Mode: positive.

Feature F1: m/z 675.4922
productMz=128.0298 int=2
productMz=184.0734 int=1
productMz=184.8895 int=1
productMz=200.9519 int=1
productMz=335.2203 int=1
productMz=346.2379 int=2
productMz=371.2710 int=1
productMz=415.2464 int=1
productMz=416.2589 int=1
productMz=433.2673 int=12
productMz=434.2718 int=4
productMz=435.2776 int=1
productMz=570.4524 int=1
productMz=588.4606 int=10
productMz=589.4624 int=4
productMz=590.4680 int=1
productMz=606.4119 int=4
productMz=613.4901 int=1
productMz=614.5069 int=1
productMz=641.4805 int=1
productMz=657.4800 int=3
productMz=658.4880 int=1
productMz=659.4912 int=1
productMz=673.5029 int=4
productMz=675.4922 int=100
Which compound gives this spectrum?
Ion C37H68N2NaO7+, likely [M+Na]+ of C37H68N2O7; structure open. Likely class: Carboxylic acids and derivatives. Confidence 0.89. It comes off at 622 s.
Annotated peaks: 675.4922: precursor | 657.4800: C37H66N2NaO6+ loss of H2O | 613.4901: C36H66N2NaO4+ loss of CH2O3 | 570.4524: C36H60NO4+ | 433.2673: C22H38N2NaO5+ | 415.2464: C23H36NaO5+ | 346.2379: C21H32NO3+ | 184.0734: C10H11NNaO+
Candidates for C37H68N2O7 [M+Na]+, with the chance of each: CCCCCCCC=CC(CCCCCCC(=O)NCC(=O)NC(CO)C(=O)O)OC(=O)CCCCCCCCCCCCCC: 0.44 | CC(C)CCCCCCCC=CCCC(=O)OC(CCCCCCCCCCCC(C)C)CC(=O)NCC(=O)NC(CO)C(=O)O: 0.05 | CCCCCCC=CC(CCCCCCCC(=O)NCC(=O)NC(CO)C(=O)O)OC(=O)CCCCCCCCCCCCCC (in silico): 0.04 | something else: 0.47

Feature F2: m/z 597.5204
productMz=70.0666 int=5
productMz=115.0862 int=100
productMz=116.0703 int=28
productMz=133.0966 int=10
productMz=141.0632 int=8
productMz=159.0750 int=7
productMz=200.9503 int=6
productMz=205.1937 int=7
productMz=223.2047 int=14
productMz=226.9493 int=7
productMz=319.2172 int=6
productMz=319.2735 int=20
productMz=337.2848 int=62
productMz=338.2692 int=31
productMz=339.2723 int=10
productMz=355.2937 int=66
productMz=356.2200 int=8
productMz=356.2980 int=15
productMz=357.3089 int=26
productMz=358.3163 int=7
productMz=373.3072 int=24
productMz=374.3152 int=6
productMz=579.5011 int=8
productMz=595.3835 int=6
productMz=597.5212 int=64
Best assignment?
Ion C35H69N2O5+, likely [M+H]+ of C35H68N2O5; structure open. Confidence 0.97. It comes off at 622 s.
Annotated peaks: 597.5212: precursor | 373.3072: C20H41N2O4+ | 357.3089: C20H41N2O3+ | 355.2937: C20H39N2O3+ | 338.2692: C20H36NO3+ | 337.2848: C20H37N2O2+ | 319.2735: C20H35N2O+ | 223.2047: C15H27O+ | 205.1937: C15H25+ | 133.0966: C5H13N2O2+ | 116.0703: C5H10NO2+ | 115.0862: C5H11N2O+
Candidates for C35H68N2O5 [M+H]+, with the chance of each: CCCCCCCCCCCCC(CC(=O)NC(CCCN)C(=O)O)OC(=O)CCCCCCCCCCCC(C)C (in silico): 0.07 | CC(C)CCCCCCCCCCCC(=O)OC(CCCCCCCCCC(C)C)CC(=O)NC(CCCN)C(=O)O (in silico): 0.05 | something else: 0.88

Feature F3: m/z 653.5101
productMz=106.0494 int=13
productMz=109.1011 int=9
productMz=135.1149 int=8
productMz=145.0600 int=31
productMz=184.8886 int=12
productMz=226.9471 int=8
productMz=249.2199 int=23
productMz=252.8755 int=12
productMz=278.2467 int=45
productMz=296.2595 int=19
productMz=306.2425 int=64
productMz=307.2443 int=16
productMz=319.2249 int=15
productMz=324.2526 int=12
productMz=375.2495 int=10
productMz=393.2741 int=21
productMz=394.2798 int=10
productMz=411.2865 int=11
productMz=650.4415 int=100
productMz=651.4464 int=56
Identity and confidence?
Ion C37H69N2O7+, likely [M+H]+ of C37H68N2O7; structure open. Likely class: Carboxylic acids and derivatives. This ion alone may not settle the call. Confidence 0.85. It comes off at 623 s.
Annotated peaks: 411.2865: C22H39N2O5+ | 393.2741: C22H37N2O4+ | 375.2495: C18H35N2O6+ | 324.2526: C19H34NO3+ | 319.2249: C20H31O3+ | 306.2425: C19H32NO2+ | 296.2595: C18H34NO2+ | 278.2467: C18H32NO+ | 249.2199: C17H29O+ | 145.0600: C5H9N2O3+ | 109.1011: C8H13+ | 106.0494: C3H8NO3+

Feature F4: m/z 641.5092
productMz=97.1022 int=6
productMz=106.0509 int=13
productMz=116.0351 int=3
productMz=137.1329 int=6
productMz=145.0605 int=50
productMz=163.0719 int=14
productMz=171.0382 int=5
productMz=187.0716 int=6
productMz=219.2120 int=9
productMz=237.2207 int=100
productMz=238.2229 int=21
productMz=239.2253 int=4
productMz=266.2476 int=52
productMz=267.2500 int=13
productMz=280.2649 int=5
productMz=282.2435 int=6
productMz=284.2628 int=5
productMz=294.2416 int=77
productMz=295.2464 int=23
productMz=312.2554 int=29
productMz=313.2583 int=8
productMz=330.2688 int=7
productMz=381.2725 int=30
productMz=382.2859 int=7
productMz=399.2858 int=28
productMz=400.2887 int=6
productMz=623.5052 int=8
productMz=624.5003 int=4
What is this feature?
Ion C36H69N2O7+, likely [M+H]+ of C36H68N2O7; structure open. Likely class: Carboxylic acids and derivatives. Confidence 0.99. It comes off at 635 s.
Annotated peaks: 399.2858: C21H39N2O5+ | 381.2725: C21H37N2O4+ | 312.2554: C21H32N2+• | 294.2416: C18H32NO2+ | 282.2435: C17H32NO2+ | 280.2649: C18H34NO+ | 266.2476: C17H32NO+ | 237.2207: C16H29O+ | 187.0716: C7H11N2O4+ | 163.0719: C5H11N2O4+ | 145.0605: C5H9N2O3+ | 137.1329: C10H17+
Candidates for C36H68N2O7 [M+H]+, with the chance of each: Topostin D (D640), CCCCCCCCCCCCCC(CC(=O)NCC(=O)NC(CO)C(=O)O)OC(=O)CCCCCCCCCCCC(C)C: 0.21 | CC(C)CCCCCCCCCCCC(=O)OC(CCCCCCCCCCC(C)C)CC(=O)NCC(=O)NC(CO)C(=O)O: 0.20 | NAGlySer 15:0/16:0, CCCCCCCCCCCCCCC(=O)OC(CCCCCCCC)CCCCCCC(=O)NCC(=O)NC(CO)C(=O)O: 0.13 | something else: 0.46

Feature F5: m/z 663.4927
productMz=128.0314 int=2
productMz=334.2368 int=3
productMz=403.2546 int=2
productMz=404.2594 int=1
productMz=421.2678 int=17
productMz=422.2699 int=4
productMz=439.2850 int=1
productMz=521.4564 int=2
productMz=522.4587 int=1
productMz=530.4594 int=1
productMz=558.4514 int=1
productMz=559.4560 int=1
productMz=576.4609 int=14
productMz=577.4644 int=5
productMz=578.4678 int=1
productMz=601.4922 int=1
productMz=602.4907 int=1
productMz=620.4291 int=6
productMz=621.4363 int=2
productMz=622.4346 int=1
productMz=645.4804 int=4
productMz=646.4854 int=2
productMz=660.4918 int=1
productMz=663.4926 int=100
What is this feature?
[M+Na]+ of C36H68N2O7; a weak lead is Topostin D (D640), CCCCCCCCCCCCCC(CC(=O)NCC(=O)NC(CO)C(=O)O)OC(=O)CCCCCCCCCCCC(C)C or something close to it. Likely class: Carboxylic acids and derivatives. Confidence 0.52. It comes off at 636 s.
Annotated peaks: 663.4926: precursor | 645.4804: C36H66N2NaO6+ loss of H2O | 601.4922: C35H66N2NaO4+ loss of CH2O3 | 559.4560: C32H63O7+ | 421.2678: C21H38N2NaO5+ | 403.2546: C21H36N2NaO4+ | 128.0314: C3H7NNaO3+
Candidates for C36H68N2O7 [M+Na]+, with the chance of each: CC(C)CCCCCCCCCCCC(=O)OC(CCCCCCCCCCC(C)C)CC(=O)NCC(=O)NC(CO)C(=O)O: 0.30 | Topostin D (D640), CCCCCCCCCCCCCC(CC(=O)NCC(=O)NC(CO)C(=O)O)OC(=O)CCCCCCCCCCCC(C)C: 0.13 | NAGlySer 15:0/16:0, CCCCCCCCCCCCCCC(=O)OC(CCCCCCCC)CCCCCCC(=O)NCC(=O)NC(CO)C(=O)O: 0.07 | CC(C)CCCCCCCCCCCC(CC(=O)NCC(=O)NC(CO)C(=O)O)OC(=O)CCCCCCCCCCC(C)C (in silico): 0.03 | something else: 0.47

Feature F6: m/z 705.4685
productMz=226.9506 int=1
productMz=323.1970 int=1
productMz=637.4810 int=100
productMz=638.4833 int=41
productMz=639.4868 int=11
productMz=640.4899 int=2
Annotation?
Formula candidates: C41H70O5PS+ (score 0.18, explains 95%). It comes off at 667 s.

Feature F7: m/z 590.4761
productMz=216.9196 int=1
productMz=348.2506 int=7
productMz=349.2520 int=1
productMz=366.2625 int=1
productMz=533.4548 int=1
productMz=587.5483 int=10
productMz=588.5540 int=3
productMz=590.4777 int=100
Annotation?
Tentative composition C34H65NNaO5+. It comes off at 668 s.

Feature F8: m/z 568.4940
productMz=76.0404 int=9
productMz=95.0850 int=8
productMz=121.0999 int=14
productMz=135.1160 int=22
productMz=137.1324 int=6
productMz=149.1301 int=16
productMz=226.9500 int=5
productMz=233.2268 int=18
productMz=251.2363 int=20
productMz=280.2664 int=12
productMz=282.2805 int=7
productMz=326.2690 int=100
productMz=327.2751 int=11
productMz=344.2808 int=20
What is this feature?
[M+H]+ of C34H65NO5; a weak lead is CC(C)CCCCCCCCCCCC(=O)OC(CCCCCCCCCCCC(C)C)CC(=O)NCC(=O)O or something close to it. Likely class: Carboxylic acids and derivatives. Confidence 0.52. It comes off at 670 s.
Annotated peaks: 344.2808: C19H38NO4+ | 326.2690: C19H36NO3+ | 282.2805: C18H36NO+ | 251.2363: C17H31O+ | 233.2268: C17H29+ | 137.1324: C10H17+ | 135.1160: C10H15+ | 95.0850: C7H11+
Candidates for C34H65NO5 [M+H]+, with the chance of each: CC(C)CCCCCCCCCCCC(=O)OC(CCCCCCCCCCCC(C)C)CC(=O)NCC(=O)O: 0.41 | something else: 0.59

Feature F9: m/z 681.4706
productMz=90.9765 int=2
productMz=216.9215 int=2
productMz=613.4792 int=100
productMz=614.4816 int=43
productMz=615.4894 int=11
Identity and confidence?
Formula candidates: C46H65O2S+ (score 0.27, explains 87%). It comes off at 683 s.

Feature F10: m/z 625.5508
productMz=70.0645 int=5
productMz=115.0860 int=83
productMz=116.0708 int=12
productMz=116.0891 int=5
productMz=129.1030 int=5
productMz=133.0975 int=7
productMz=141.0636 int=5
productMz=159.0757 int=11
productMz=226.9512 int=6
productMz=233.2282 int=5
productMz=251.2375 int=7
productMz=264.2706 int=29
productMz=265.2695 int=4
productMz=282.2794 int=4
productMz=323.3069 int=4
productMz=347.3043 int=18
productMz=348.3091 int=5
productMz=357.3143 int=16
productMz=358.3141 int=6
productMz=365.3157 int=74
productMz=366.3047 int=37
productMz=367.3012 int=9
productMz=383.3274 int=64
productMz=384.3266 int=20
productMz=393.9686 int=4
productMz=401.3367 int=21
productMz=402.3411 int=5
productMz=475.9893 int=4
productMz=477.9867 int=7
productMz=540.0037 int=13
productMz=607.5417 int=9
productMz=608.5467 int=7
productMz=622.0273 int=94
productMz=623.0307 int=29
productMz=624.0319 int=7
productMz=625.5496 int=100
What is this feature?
The ion is C37H73N2O5+. Likely class: Carboxylic acids and derivatives. Confidence 1.00. It comes off at 783 s.
Annotated peaks: 625.5496: precursor | 607.5417: C37H71N2O4+ loss of H2O | 401.3367: C22H45N2O4+ | 383.3274: C22H43N2O3+ | 365.3157: C22H41N2O2+ | 323.3069: C20H39N2O+ | 282.2794: C18H36NO+ | 251.2375: C17H31O+ | 159.0757: C6H11N2O3+ | 133.0975: C5H13N2O2+ | 129.1030: C6H13N2O+ | 116.0708: C5H10NO2+ | 115.0860: C5H11N2O+ | 70.0645: C4H8N+

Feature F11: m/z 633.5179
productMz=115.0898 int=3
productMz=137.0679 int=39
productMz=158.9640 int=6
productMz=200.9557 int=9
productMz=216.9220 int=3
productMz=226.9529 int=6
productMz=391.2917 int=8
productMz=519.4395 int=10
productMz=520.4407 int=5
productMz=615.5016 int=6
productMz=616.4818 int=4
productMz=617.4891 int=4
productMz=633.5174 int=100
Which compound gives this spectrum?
Likely (3-(tetradecanoyloxy)hexadecanoyl)lysine, CCCCCCCCCCCCCC(=O)OC(CCCCCCCCCCCCC)CC(=O)NC(CCCCN)C(=O)O or a close isomer (C36H70N2O5, [M+Na]+). Likely class: Carboxylic acids and derivatives. This ion alone may not settle the call. Confidence 0.89. It comes off at 785 s.
Annotated peaks: 633.5174: precursor | 617.4891: C35H66N2NaO5+ loss of CH4 | 391.2917: C21H40N2NaO3+ | 137.0679: C5H10N2NaO+

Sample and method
Source given for the study: food metagenome
Acquired on: maXis
Preparation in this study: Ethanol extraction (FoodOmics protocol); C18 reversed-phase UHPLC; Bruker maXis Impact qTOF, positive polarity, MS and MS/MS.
Sample metadata: method: C18 reversed-phase UHPLC, maXis Impact, positive mode; material: turkey; extract: ethanol
Study: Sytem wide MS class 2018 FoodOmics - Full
